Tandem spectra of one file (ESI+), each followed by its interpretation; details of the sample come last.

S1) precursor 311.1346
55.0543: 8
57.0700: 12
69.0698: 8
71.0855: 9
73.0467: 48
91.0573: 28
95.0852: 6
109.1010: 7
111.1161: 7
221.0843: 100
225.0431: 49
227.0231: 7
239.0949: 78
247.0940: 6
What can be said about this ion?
Likely siloxane background ion. Retention 2289 s.

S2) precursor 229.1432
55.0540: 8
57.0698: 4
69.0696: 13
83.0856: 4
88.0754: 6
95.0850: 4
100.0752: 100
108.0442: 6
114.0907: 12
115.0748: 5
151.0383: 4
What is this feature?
Best ion formula, uncertain: C12H21O4+. Another ion of the same compound would help confirm this. Much of the strong signal is not assigned to this ion. Retention 2303 s.

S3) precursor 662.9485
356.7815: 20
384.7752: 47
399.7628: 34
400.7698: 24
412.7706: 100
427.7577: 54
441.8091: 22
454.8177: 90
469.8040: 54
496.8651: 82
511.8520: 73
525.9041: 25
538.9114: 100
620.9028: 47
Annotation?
Likely inorganic or metal-containing ion. Retention 2303 s.

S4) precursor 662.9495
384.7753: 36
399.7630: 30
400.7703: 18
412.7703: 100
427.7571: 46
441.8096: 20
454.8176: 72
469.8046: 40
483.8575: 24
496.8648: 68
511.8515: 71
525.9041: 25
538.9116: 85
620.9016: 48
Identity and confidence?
Likely inorganic or metal-containing ion. Retention 2283 s.

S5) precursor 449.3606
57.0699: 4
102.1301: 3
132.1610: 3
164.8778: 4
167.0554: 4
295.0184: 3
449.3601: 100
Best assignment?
Composition C26H50NaO4+; not identified further. Another ion of the same compound would help confirm this. Retention 2283 s.

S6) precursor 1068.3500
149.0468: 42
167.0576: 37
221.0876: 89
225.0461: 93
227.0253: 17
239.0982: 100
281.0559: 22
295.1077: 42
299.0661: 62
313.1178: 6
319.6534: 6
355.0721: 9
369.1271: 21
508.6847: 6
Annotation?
Likely siloxane background ion. Retention 2285 s.

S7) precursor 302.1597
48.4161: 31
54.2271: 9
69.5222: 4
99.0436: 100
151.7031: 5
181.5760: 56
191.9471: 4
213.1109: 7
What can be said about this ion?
Composition C14H24NO6+; not identified further. Retention 2299 s.
Peak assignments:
  99.0436 C5H7O2+
  213.1109 C11H17O4+

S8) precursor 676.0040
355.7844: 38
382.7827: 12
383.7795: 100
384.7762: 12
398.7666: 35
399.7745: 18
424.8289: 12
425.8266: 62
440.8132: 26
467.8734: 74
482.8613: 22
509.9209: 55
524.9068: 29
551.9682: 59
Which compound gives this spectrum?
Likely inorganic or metal-containing ion. Retention 2308 s.

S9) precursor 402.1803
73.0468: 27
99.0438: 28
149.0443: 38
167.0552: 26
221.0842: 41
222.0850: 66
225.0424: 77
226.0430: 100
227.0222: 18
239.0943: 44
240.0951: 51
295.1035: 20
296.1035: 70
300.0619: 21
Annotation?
Low-mass fragments fit 149.0443 C5H9O5+, 99.0438 C5H7O2+. No formula scored well. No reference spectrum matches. Retention 2284 s.

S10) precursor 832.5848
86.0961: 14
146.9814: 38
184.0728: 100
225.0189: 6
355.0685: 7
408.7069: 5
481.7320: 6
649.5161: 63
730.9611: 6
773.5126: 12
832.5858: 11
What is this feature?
Composition C46H84NNaO8P+; not identified further. Likely class: Glycerophospholipids. This scan alone may not settle the call. Retention 2291 s.
Peak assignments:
  86.0961 C5H12N+
  146.9814 C2H5NaO4P+
  832.5858 C46H84NNaO8P+ (precursor)

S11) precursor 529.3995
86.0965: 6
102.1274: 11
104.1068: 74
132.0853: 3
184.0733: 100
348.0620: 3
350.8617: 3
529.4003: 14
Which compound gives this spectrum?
Low-mass fragments fit 104.1068 C5H14NO+, 102.1274 C6H16N+, 86.0965 C5H12N+. No formula scored well. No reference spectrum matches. Retention 2265 s.

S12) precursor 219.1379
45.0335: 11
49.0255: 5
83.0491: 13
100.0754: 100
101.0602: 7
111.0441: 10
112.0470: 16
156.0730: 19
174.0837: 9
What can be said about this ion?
Low-mass fragments fit 111.0441 C6H7O2+, 83.0491 C5H7O+, 45.0335 C2H5O+. No formula scored well. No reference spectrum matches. Retention 2294 s.

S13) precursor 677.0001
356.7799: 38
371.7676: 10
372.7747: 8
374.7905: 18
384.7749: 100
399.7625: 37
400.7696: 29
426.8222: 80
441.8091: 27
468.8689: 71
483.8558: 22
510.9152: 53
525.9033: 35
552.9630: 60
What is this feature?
Likely inorganic or metal-containing ion. Retention 2267 s.

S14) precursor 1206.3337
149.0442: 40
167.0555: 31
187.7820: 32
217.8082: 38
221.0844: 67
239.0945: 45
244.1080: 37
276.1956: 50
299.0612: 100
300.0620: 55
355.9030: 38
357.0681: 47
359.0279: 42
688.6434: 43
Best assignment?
Likely siloxane background ion. This scan alone may not settle the call. Retention 2279 s.

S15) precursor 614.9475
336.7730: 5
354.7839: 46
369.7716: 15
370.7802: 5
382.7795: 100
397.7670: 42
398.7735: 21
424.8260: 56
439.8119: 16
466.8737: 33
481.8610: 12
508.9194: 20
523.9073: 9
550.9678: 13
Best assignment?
Likely inorganic or metal-containing ion. Retention 2297 s.

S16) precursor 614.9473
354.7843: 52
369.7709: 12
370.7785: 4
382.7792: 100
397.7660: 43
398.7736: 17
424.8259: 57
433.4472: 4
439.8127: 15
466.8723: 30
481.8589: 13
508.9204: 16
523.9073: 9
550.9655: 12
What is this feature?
Likely inorganic or metal-containing ion. Retention 2273 s.

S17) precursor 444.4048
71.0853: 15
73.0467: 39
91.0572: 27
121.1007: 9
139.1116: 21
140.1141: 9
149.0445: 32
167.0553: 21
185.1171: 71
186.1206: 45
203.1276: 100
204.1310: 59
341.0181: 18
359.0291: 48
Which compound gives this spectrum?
Ion C26H54NO4+, likely [M+NH4]+ of C26H50O4; structure open. Much of the strong signal is not assigned to this ion. Retention 2306 s.

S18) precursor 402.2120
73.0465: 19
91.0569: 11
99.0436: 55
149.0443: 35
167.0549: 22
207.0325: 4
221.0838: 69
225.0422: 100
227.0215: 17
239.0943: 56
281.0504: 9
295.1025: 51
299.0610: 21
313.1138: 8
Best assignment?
Likely siloxane background ion. Retention 2269 s.

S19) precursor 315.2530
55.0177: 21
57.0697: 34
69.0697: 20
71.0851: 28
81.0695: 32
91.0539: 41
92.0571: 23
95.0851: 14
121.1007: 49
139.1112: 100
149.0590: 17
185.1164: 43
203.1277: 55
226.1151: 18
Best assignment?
[M+H]+ of C18H34O4; a weak lead is Dibutyl sebacate, CCCCOC(=O)CCCCCCCCC(=O)OCCCC or something close to it. Retention 2290 s.
Candidates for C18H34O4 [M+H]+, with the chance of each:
  0.09 Dibutyl sebacate, CCCCOC(=O)CCCCCCCCC(=O)OCCCC
  0.05 10-octoxy-10-oxodecanoic acid, CCCCCCCCOC(=O)CCCCCCCCC(=O)O
  0.04 10-(2-ethylhexoxy)-10-oxodecanoic acid, CCCCC(CC)COC(=O)CCCCCCCCC(=O)O
  0.82 other
Peak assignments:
  55.0177 C3H3O+
  57.0697 C4H9+
  69.0697 C5H9+
  71.0851 C5H11+
  81.0695 C6H9+
  91.0539 C7H7+
  95.0851 C7H11+
  121.1007 C9H13+
  139.1112 C9H15O+
  185.1164 C10H17O3+
  203.1277 C10H19O4+

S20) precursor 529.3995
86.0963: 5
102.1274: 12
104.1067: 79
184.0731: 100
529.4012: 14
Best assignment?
Tentative formulas, best first: C32H53N2O4+ (88% of fragment height). Under C32H53N2O4+: assigned ions: 104.1067 C5H14NO+, 102.1274 C6H16N+, 86.0963 C5H12N+. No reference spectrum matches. Retention 2300 s.

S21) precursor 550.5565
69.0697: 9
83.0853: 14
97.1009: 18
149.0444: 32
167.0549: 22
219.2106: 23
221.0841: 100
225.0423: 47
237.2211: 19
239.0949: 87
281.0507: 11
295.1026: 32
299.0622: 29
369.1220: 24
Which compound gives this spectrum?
Low-mass fragments fit 97.1009 C7H13+, 83.0853 C6H11+, 69.0697 C5H9+. No formula scored well. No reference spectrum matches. Retention 2262 s.

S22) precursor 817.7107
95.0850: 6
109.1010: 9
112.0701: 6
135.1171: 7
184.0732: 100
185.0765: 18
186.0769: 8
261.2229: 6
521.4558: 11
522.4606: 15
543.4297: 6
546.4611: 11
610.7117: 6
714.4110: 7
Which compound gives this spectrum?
Tentatively the lipid SM 42:1;O2 (C47H95N2O6P, [M+H]+). The selected precursor is its M+2 isotope peak. Retention 2271 s.

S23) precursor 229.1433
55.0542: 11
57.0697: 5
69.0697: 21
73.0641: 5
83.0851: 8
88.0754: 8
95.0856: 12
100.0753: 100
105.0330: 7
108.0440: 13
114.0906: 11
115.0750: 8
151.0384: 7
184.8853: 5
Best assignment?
Best ion formula, uncertain: C12H21O4+. This spectrum alone may not be enough to confirm it. Much of the strong signal is not assigned to this ion. Retention 2268 s.

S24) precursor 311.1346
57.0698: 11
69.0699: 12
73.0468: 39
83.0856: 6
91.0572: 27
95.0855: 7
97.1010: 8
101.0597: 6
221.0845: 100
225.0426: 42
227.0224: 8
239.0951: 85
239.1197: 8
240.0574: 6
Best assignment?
Likely siloxane background ion. Retention 2313 s.

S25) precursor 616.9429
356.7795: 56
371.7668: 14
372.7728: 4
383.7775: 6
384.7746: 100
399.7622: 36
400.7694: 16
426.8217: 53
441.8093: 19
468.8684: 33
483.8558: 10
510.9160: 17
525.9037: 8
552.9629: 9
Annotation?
Likely inorganic or metal-containing ion. Retention 2279 s.

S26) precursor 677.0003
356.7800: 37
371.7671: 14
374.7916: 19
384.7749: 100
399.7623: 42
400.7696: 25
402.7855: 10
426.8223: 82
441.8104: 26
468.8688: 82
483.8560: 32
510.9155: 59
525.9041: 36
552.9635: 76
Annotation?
Likely inorganic or metal-containing ion. Retention 2305 s.

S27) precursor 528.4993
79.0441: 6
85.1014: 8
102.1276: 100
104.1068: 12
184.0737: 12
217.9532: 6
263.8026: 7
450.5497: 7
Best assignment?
Tentative formulas, best first: C32H66NO4+ (54% of fragment height). Under C32H66NO4+: fragment formulas: 104.1068 C5H14NO+, 102.1276 C6H16N+, 85.1014 C6H13+. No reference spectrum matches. Retention 2290 s.

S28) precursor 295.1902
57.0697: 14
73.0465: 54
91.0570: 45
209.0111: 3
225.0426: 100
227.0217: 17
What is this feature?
Likely siloxane background ion. Retention 2299 s.

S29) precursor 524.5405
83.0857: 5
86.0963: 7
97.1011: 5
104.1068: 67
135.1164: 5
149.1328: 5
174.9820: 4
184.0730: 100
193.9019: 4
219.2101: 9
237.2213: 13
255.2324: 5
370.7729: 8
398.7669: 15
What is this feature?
Low-mass fragments fit 104.1068 C5H14NO+, 97.1011 C7H13+, 86.0963 C5H12N+. No formula scored well. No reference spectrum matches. Retention 2273 s.

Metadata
Source: Homo sapiens
Instrument: Orbitrap Eclipse
Run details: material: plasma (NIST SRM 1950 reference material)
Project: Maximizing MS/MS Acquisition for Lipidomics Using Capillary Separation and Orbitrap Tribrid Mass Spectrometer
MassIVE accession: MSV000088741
